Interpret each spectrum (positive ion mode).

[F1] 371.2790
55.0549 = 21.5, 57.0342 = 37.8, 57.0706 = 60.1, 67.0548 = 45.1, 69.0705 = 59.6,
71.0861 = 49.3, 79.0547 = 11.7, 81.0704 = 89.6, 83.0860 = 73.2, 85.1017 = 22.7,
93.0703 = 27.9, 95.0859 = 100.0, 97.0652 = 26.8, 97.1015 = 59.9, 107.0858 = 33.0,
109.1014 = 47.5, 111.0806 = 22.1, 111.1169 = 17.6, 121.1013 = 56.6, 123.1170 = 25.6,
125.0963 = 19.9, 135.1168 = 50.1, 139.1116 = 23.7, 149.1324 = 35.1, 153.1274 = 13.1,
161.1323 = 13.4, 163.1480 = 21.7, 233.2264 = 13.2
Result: By mass alone: 111.1169 C8H15+, 109.1014 C8H13+, 107.0858 C8H11+, 97.1015 C7H13+, 95.0859 C7H11+, 93.0703 C7H9+, 85.1017 C6H13+, 83.0860 C6H11+, 81.0704 C6H9+, 79.0547 C6H7+, 71.0861 C5H11+, 69.0705 C5H9+, 67.0548 C5H7+, 57.0706 C4H9+, 57.0342 C3H5O+, 55.0549 C4H7+. RT 334 s.

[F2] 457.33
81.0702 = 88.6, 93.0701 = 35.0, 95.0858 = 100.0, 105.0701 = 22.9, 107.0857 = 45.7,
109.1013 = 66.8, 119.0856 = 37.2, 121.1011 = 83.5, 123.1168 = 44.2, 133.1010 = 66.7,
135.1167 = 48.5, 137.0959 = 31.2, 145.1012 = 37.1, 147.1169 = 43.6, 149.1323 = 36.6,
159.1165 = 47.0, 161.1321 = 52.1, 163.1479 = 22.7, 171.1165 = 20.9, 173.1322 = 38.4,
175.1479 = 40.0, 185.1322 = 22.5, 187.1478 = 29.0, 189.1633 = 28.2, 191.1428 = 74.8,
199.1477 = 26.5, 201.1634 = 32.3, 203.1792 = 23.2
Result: By mass alone: 171.1165 C13H15+, 119.0856 C9H11+, 109.1013 C8H13+, 107.0857 C8H11+, 105.0701 C8H9+, 95.0858 C7H11+, 93.0701 C7H9+, 81.0702 C6H9+. RT 335 s.

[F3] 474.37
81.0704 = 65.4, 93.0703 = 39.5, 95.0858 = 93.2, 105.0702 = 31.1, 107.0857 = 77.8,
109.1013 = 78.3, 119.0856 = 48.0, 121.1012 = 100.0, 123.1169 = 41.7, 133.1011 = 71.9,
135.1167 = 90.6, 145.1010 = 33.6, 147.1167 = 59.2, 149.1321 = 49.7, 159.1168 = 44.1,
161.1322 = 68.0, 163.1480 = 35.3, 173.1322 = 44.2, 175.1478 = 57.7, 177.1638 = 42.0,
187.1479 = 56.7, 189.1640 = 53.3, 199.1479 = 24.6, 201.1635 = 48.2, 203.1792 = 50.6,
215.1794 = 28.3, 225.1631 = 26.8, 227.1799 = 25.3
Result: By mass alone: 119.0856 C9H11+, 109.1013 C8H13+, 107.0857 C8H11+, 105.0702 C8H9+, 95.0858 C7H11+, 93.0703 C7H9+, 81.0704 C6H9+. RT 337 s.

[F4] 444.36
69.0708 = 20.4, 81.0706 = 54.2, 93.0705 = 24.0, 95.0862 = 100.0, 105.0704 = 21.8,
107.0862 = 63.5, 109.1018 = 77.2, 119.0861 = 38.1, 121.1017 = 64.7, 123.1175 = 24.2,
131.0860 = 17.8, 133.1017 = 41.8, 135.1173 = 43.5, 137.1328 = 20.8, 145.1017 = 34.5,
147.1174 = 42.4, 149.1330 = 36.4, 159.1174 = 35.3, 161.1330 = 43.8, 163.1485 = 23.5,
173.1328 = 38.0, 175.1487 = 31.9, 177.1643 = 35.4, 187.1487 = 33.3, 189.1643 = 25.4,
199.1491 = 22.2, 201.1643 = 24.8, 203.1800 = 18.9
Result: By mass alone: 137.1328 C10H17+, 131.0860 C10H11+, 119.0861 C9H11+, 109.1018 C8H13+, 107.0862 C8H11+, 105.0704 C8H9+, 95.0862 C7H11+, 93.0705 C7H9+, 81.0706 C6H9+, 69.0708 C5H9+. RT 337 s.

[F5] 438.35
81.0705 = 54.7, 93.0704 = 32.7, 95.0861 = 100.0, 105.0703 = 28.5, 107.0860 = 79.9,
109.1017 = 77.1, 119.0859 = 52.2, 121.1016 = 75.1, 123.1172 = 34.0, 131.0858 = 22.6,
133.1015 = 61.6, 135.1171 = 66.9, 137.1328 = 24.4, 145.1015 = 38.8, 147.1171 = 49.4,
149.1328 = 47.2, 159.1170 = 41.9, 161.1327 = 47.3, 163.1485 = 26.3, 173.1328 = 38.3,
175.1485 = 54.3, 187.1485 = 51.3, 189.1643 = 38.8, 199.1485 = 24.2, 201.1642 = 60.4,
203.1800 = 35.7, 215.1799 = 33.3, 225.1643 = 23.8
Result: By mass alone: 137.1328 C10H17+, 131.0858 C10H11+, 119.0859 C9H11+, 109.1017 C8H13+, 107.0860 C8H11+, 105.0703 C8H9+, 95.0861 C7H11+, 93.0704 C7H9+, 81.0705 C6H9+. RT 338 s.

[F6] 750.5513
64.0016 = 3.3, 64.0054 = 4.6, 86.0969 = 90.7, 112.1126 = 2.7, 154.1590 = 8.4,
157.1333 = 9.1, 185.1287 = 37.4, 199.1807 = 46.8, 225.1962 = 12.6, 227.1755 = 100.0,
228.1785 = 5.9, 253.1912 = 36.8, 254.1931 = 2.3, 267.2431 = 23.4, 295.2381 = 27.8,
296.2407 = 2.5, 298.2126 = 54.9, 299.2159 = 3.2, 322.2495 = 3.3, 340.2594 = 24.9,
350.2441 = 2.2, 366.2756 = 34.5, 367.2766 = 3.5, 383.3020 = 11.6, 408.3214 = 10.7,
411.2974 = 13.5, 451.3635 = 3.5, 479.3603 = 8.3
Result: By mass alone: 154.1590 C10H20N+, 86.0969 C5H12N+. Often a marker: 86.0969 (leucine or isoleucine immonium); isomers are possible. RT 339 s.

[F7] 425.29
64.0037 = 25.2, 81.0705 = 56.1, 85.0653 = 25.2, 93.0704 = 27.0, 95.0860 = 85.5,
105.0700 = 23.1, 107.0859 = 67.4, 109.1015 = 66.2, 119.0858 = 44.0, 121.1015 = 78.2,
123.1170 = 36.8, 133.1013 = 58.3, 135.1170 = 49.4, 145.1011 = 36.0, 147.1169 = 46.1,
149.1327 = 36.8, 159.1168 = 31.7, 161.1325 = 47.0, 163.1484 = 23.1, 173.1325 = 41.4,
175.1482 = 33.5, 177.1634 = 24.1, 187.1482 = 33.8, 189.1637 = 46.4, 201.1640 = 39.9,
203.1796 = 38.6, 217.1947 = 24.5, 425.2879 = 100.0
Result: By mass alone: 119.0858 C9H11+, 109.1015 C8H13+, 107.0859 C8H11+, 105.0700 C8H9+, 95.0860 C7H11+, 93.0704 C7H9+, 85.0653 C5H9O+, 81.0705 C6H9+. RT 339 s.

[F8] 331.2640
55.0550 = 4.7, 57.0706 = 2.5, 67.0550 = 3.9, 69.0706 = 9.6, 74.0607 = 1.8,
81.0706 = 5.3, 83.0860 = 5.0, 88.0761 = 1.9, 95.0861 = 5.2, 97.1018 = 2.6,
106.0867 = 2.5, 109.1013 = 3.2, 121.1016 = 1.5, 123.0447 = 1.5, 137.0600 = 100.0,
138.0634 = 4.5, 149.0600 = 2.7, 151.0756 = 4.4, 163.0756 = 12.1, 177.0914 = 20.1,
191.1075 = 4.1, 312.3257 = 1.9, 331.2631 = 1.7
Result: By mass alone: 95.0861 C7H11+, 83.0860 C6H11+, 81.0706 C6H9+, 69.0706 C5H9+. RT 340 s.

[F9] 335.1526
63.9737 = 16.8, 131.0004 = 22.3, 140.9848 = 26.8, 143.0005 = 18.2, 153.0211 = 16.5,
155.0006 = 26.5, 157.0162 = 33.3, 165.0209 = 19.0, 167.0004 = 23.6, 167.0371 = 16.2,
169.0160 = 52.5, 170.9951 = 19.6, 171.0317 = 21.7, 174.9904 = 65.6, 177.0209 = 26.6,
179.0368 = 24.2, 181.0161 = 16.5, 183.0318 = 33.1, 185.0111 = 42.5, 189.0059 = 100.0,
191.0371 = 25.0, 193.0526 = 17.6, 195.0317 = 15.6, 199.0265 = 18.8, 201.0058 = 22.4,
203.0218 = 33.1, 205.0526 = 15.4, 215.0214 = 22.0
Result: Likely nickel adduct ion: NiC16H27N3O+. RT 341 s.

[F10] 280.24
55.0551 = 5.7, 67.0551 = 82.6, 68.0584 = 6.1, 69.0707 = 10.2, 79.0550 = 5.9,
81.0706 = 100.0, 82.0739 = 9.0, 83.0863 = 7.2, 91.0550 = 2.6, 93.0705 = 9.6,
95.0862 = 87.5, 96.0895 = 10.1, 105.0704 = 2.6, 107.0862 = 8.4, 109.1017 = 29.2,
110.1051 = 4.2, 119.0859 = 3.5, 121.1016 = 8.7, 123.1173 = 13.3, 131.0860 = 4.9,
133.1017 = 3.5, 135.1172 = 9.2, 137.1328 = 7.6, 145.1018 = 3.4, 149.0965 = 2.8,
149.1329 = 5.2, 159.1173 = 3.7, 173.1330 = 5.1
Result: By mass alone: 137.1328 C10H17+, 109.1017 C8H13+, 107.0862 C8H11+, 95.0862 C7H11+, 93.0705 C7H9+, 83.0863 C6H11+, 81.0706 C6H9+, 79.0550 C6H7+, 69.0707 C5H9+, 67.0551 C5H7+, 55.0551 C4H7+. RT 344 s.

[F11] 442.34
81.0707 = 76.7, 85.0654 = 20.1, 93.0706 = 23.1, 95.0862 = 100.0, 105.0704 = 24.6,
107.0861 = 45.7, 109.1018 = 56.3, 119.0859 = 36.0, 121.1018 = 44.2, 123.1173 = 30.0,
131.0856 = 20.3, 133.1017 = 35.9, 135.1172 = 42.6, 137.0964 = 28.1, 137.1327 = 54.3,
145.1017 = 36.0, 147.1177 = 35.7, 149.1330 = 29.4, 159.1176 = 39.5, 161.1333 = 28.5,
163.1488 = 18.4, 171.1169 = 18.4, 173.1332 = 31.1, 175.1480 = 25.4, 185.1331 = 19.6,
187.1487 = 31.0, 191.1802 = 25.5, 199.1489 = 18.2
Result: Likely formula C29H44O3 ([M+H]+, ion C29H45O3+). The selected precursor is its M+1 isotope peak. RT 344 s.

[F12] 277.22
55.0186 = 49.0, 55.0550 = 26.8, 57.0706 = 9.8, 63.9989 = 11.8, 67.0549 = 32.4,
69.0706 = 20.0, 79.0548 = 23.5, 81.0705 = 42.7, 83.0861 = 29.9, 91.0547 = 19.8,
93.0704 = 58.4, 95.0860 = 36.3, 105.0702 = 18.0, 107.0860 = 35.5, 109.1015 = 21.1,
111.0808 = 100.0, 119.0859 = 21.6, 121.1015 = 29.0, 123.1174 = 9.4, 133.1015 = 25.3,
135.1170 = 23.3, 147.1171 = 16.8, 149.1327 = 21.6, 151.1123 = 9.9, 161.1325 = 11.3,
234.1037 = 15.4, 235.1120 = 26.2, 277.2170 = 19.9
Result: By mass alone: 69.0706 C5H9+, 67.0549 C5H7+, 57.0706 C4H9+, 55.0550 C4H7+, 55.0186 C3H3O+. RT 346 s.

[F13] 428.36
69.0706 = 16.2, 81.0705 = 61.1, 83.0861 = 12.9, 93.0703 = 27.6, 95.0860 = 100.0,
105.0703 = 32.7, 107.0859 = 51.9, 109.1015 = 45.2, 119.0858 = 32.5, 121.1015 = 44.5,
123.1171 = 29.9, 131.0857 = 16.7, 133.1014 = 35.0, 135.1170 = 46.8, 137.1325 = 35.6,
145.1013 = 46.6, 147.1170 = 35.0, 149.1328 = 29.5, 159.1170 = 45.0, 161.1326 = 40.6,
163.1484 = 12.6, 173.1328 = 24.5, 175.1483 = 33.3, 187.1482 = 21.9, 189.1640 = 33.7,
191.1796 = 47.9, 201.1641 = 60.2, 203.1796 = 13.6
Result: Ion formula probably C29H47O2+. The selected precursor is its M+1 isotope peak. RT 346 s.

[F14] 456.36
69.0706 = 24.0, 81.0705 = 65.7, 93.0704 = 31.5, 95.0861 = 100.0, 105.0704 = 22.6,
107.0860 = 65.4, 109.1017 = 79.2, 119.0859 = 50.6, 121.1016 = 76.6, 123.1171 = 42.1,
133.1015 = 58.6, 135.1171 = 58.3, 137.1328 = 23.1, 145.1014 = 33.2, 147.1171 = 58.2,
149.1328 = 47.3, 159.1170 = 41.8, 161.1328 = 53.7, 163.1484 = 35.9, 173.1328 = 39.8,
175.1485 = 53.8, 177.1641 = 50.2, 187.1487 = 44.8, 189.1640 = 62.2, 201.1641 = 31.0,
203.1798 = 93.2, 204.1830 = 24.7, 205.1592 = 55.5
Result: By mass alone: 137.1328 C10H17+, 119.0859 C9H11+, 109.1017 C8H13+, 107.0860 C8H11+, 105.0704 C8H9+, 95.0861 C7H11+, 93.0704 C7H9+, 81.0705 C6H9+, 69.0706 C5H9+. RT 348 s.

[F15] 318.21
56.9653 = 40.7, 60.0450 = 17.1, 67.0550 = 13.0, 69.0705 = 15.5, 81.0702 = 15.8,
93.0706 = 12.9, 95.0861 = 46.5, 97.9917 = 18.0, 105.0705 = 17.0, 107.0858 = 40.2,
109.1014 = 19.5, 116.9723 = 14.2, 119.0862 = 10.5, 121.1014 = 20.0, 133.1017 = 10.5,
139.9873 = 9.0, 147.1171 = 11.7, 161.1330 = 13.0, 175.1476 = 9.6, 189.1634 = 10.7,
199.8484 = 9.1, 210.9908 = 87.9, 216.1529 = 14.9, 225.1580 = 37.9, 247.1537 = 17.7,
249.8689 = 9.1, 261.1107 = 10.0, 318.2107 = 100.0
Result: By mass alone: 109.1014 C8H13+, 107.0858 C8H11+, 105.0705 C8H9+, 95.0861 C7H11+, 93.0706 C7H9+, 81.0702 C6H9+, 69.0705 C5H9+, 67.0550 C5H7+, 60.0450 C2H6NO+. RT 350 s.

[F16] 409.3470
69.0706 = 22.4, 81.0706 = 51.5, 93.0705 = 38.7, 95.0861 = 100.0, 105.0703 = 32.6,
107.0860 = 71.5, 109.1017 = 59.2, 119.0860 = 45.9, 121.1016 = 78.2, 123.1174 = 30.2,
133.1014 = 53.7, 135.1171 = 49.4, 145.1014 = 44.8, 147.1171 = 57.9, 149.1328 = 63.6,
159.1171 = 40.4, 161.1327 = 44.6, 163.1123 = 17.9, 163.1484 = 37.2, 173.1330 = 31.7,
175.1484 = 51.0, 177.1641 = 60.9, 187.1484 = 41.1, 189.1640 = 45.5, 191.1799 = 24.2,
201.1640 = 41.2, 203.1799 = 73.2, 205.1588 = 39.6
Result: By mass alone: 119.0860 C9H11+, 109.1017 C8H13+, 107.0860 C8H11+, 105.0703 C8H9+, 95.0861 C7H11+, 93.0705 C7H9+, 81.0706 C6H9+, 69.0706 C5H9+. RT 351 s.

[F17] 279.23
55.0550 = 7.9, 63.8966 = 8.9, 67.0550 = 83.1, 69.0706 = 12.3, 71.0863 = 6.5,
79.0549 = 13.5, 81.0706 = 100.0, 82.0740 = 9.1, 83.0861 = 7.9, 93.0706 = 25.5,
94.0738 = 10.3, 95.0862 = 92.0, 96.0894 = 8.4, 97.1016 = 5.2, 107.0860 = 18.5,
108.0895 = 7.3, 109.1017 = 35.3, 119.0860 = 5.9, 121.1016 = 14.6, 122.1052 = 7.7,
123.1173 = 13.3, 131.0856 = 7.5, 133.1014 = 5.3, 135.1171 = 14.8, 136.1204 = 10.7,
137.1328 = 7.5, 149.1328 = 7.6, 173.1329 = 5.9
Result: By mass alone: 97.1016 C7H13+, 83.0861 C6H11+, 79.0549 C6H7+, 71.0863 C5H11+, 69.0706 C5H9+, 67.0550 C5H7+, 55.0550 C4H7+. RT 351 s.

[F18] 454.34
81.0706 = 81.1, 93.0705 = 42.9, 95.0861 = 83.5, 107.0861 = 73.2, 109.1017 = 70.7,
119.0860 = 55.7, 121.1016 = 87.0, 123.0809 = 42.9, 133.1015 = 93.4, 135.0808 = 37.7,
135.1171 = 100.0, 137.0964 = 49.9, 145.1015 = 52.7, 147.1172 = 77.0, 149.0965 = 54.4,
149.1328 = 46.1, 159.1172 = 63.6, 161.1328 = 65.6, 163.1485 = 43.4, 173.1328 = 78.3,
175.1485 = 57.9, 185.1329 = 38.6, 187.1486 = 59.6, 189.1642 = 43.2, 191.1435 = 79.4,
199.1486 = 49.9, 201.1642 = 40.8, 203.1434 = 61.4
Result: Ion formula C30H45O3+; adduct and structure open. The selected precursor is its M+1 isotope peak. RT 351 s.

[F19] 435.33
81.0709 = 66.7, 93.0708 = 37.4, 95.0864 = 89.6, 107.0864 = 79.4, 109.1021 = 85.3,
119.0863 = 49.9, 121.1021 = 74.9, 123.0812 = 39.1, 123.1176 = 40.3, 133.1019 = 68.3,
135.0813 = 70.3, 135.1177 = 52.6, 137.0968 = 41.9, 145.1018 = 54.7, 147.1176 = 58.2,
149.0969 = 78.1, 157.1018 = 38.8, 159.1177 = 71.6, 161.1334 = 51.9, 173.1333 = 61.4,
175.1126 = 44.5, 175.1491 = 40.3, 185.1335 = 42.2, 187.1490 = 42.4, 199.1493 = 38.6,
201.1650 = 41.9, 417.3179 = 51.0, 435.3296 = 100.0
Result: By mass alone: 157.1018 C12H13+, 149.0969 C10H13O+, 137.0968 C9H13O+, 135.0813 C9H11O+, 123.0812 C8H11O+, 119.0863 C9H11+, 109.1021 C8H13+, 107.0864 C8H11+, 95.0864 C7H11+, 93.0708 C7H9+, 81.0709 C6H9+. RT 352 s.

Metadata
Species: Euphorbiaceae
Acquired on: Q-Exactive Plus
Preparation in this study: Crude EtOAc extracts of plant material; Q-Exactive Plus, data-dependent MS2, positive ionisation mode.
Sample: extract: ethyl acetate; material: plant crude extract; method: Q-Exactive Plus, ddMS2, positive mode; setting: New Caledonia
Title: New Caledonian Euphorbiaceae part1
